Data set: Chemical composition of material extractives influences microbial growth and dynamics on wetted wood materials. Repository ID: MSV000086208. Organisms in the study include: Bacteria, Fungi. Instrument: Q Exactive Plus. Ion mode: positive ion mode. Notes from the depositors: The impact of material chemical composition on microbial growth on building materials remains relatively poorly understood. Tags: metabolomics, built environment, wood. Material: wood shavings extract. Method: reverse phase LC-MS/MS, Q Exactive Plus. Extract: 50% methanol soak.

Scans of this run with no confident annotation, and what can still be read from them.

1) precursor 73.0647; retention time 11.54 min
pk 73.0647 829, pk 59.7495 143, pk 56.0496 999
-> Ion formula probably C4H9O+. Possibly formed in the source.

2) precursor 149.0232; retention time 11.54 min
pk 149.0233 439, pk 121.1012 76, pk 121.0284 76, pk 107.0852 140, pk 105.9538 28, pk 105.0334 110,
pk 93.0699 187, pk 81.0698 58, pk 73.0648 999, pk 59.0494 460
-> Ion formula C8H5O3+; adduct and structure open. This scan alone may not settle the call. Much of the strong signal is not assigned to this ion.

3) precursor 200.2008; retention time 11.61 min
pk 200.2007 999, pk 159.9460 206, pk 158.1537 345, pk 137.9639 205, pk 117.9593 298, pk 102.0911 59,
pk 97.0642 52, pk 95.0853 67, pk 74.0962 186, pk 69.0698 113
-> Ion C12H26NO+, likely [M+H]+ of C12H25NO; structure open.

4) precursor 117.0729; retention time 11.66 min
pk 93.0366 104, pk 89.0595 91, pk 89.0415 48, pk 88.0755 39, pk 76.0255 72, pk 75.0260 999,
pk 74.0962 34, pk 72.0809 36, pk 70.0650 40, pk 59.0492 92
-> Neutral losses: C3H6 to 75.0260. Formula candidates: C6H13S+ 0.19. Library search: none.

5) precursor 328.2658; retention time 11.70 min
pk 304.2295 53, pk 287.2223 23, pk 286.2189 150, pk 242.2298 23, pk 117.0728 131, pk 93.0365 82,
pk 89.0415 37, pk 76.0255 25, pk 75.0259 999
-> Neutral losses: C3H6 to 286.2189. Formula candidates: C19H38NOS+ 0.31. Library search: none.

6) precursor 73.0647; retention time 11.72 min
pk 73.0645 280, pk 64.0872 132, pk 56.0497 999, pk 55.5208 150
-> Ion formula probably C4H9O+. Possibly formed in the source. Much of the strong signal is not assigned to this ion.

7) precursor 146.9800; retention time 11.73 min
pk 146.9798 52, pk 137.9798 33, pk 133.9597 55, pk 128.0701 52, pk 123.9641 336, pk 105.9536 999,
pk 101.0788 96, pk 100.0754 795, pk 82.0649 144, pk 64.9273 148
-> Reads as inorganic or metal-containing ion. This scan alone may not settle the call. Confidence 0.76.

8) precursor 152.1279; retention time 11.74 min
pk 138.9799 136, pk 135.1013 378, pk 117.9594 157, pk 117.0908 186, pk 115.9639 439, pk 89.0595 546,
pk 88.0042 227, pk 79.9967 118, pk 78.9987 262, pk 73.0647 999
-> Tentatively 2-(2-Ethoxyethoxy)ethanol, CCOCCOCCO (C6H14O3, [M+NH4]+). Class: Organooxygen compounds. Confidence 0.58.
Assigned peaks: 73.0647: C4H9O+ (C2H9NO2 lost); 89.0595: C4H9O2+ (C2H9NO lost); 117.0908: C6H13O2+ (H2O + NH3 lost); 135.1013: C6H15O3+ (NH3 lost)
Structure candidates for C6H14O3 [M+NH4]+, most likely first: 2-(2-Ethoxyethoxy)ethanol, CCOCCOCCO 58%; none of these 42%

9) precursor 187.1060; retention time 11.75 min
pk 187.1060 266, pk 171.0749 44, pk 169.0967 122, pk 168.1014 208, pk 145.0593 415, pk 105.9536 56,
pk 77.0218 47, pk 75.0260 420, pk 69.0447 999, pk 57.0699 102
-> Neutral losses: C3H6 to 145.0593. Small ions: 169.0967 C8H13N2O2+, 69.0447 C3H5N2+, 57.0699 C4H9+. No confident formula. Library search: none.

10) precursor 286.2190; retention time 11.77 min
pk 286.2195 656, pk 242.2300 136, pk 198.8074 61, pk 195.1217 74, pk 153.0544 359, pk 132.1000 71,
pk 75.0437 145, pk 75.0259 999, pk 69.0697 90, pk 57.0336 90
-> Neutral losses: CO2 to 242.2300. Small ions: 75.0437 C3H7O2+, 69.0697 C5H9+, 57.0336 C3H5O+. No confident formula. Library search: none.

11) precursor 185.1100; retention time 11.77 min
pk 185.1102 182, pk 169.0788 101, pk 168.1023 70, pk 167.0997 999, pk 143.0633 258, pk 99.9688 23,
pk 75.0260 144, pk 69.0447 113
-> Neutral losses: H2O to 167.0997, C3H6 to 143.0633. Small ions: 69.0447 C3H5N2+. No confident formula. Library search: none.

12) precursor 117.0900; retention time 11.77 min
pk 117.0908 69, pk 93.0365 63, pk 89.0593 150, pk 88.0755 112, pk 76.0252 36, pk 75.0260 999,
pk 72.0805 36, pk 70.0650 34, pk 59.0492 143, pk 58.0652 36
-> Neutral losses: C2H4 to 89.0593. Small ions: 89.0593 C4H9O2+, 88.0755 C4H10NO+, 59.0492 C3H7O+. No confident formula. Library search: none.

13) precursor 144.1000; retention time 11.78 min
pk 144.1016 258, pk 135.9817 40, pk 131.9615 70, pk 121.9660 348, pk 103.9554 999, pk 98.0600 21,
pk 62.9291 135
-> Reads as inorganic or metal-containing ion. Confidence 0.80.

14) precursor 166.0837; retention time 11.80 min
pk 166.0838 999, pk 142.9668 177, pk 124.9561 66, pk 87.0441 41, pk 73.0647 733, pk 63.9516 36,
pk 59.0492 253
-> Small ions: 87.0441 C4H7O2+, 73.0647 C4H9O+, 59.0492 C3H7O+. No confident formula. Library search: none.

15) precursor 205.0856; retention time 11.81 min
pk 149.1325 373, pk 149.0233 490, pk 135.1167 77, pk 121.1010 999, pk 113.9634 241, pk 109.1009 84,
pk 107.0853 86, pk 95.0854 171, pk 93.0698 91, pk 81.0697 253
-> Tentatively Monobutyl phthalate, CCCCOC(=O)c1ccccc1C(=O)O (C12H14O4, [M+H-H2O]+). Class: Benzene and substituted derivatives. Confidence 0.54.
Assigned peaks: 81.0697: C6H9+; 93.0698: C7H9+; 107.0853: C8H11+ (C4H2O3 lost); 121.1010: C9H13+ (C3O3 lost); 149.0233: C8H5O3+ (C4H8 lost)
Structure candidates for C12H14O4 [M+H-H2O]+, most likely first: Monobutyl phthalate, CCCCOC(=O)c1ccccc1C(=O)O 54%; none of these 46%

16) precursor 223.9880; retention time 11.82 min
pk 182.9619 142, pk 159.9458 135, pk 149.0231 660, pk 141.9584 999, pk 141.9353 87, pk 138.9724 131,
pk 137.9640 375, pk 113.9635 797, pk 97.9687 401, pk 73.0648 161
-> Reads as inorganic or metal-containing ion. Confidence 0.80.

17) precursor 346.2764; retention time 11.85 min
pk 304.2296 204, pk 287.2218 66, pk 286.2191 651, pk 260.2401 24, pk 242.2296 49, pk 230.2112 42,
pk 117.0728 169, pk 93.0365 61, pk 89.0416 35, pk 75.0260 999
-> Neutral losses: C3H6 to 304.2296. Formula candidates: C19H40NO2S+ 0.76. The first would be C19H39NO2S as [M+H]+. Under C19H40NO2S+: assigned ions: 304.2296 C16H34NO2S+, 286.2191 C16H32NOS+, 230.2112 C13H28NO2+, 117.0728 C6H13S+, 93.0365 C3H9OS+, 75.0260 C3H7S+. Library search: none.

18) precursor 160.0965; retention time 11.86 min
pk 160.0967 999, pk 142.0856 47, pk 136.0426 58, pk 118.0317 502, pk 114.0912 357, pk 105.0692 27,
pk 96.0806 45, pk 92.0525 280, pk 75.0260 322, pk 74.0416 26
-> Ion C7H14NO3+, likely [M+H]+ of C7H13NO3; structure open.

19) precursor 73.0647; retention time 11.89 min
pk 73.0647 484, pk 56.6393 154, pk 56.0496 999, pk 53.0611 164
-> Ion formula probably C4H9O+. This scan alone may not settle the call. Much of the strong signal is not assigned to this ion.

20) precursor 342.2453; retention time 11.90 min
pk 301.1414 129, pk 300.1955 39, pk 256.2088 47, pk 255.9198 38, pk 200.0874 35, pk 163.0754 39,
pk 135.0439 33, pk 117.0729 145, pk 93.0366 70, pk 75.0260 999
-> Formula candidates: C19H36NO2S+ 0.57. The first would be C19H35NO2S as [M+H]+. Under C19H36NO2S+: fragment formulas: 256.2088 C15H30NS+, 117.0729 C6H13S+, 93.0366 C3H9OS+, 75.0260 C3H7S+. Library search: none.

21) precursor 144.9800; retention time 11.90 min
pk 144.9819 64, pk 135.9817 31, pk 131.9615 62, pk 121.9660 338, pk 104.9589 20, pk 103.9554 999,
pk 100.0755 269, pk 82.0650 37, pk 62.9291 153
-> Reads as inorganic or metal-containing ion. Confidence 0.80.

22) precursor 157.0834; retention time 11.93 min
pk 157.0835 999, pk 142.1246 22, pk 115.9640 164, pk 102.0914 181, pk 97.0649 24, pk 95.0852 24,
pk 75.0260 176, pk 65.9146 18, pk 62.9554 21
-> Ion formula C6H14NaO3+; adduct and structure open. This ion alone may not settle the call.

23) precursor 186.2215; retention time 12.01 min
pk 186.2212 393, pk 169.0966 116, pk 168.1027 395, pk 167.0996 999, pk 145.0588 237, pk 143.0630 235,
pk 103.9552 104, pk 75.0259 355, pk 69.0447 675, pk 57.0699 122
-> Ion formula probably C12H28N+. The call may need more than this one scan. Much of the strong signal is not assigned to this ion.

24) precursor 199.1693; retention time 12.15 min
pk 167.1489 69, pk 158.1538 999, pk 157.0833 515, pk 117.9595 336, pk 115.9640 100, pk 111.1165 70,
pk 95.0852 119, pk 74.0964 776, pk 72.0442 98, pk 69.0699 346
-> Ion C12H23O2+, likely [M+H]+ of C12H22O2; structure open. Much of the strong signal is not assigned to this ion.

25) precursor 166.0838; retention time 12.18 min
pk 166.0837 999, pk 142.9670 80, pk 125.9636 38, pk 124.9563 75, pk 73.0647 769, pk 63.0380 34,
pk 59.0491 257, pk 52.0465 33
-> Ion formula probably C7H13NNaO2+. This ion alone may not settle the call. Confidence 0.70.
Assigned peaks: 59.0491: C3H7O+; 73.0647: C4H9O+ (C3H4NNaO lost); 166.0837: C7H13NNaO2+ (precursor)

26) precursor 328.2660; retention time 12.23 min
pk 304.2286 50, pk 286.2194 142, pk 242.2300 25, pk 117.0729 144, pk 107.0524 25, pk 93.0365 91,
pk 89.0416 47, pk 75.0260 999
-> Neutral losses: C3H6 to 286.2194. Formula candidates: C19H38NOS+ 0.20. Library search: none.

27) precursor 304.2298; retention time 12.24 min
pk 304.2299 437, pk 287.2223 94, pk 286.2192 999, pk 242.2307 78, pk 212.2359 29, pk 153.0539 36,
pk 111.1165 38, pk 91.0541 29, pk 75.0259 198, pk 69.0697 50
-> Neutral losses: H2O to 286.2192. Small ions: 69.0697 C5H9+. Formula candidates: C16H34NO2S+ 0.45. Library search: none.

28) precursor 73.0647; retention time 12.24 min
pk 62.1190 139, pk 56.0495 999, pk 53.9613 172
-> Ion formula probably C4H9O+. This scan alone may not settle the call. Much of the strong signal is not assigned to this ion.

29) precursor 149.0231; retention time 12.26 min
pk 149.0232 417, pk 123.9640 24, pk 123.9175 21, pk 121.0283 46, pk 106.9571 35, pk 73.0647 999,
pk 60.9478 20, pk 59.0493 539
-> Ion formula probably C8H5O3+. This scan alone may not settle the call. Much of the strong signal is not assigned to this ion.

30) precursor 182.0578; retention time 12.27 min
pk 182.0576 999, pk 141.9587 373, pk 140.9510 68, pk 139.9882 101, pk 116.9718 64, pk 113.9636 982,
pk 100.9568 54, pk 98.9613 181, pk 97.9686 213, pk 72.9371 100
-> Reads as inorganic or metal-containing ion. Confidence 0.80.

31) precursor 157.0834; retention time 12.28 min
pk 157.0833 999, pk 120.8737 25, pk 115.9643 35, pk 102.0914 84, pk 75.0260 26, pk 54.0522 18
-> Ion formula probably C6H14NaO3+. This ion alone may not settle the call.

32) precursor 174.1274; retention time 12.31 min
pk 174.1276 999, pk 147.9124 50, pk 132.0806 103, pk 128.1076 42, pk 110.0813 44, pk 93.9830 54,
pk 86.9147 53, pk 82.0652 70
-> Ion C12H16N+, likely [M+H]+ of C12H15N; structure open.

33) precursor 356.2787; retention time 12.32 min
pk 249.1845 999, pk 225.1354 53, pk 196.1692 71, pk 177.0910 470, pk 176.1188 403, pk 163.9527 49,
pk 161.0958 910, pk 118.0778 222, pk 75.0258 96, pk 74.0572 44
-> Ion formula probably C20H38NO4+. Confidence 0.78.
Assigned peaks: 118.0778: C9H10+•; 161.0958: C11H13O+; 176.1188: C12H16O+•; 177.0910: C11H13O2+; 196.1692: C12H22NO+

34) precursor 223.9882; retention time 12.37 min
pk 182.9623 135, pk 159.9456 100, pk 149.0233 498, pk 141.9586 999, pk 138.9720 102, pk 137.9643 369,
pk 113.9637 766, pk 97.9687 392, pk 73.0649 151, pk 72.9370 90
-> Reads as inorganic or metal-containing ion. Confidence 0.80.
